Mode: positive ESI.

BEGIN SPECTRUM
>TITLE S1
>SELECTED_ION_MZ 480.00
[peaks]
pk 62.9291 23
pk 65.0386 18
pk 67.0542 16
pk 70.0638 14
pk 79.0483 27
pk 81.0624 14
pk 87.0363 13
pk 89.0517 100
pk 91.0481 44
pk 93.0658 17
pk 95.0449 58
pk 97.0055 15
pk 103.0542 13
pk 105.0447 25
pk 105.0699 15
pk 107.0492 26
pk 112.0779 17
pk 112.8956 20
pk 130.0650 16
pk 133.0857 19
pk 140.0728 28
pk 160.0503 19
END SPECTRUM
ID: Reads as inorganic or metal-containing ion. A better scan would help confirm this. Retention time: 157 s.

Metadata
Species named by the depositors: Water
Study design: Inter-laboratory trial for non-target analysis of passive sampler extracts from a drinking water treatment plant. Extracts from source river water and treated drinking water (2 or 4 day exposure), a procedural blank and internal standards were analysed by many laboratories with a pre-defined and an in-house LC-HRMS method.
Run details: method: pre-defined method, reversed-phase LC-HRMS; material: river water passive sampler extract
Keywords: Network
Accession: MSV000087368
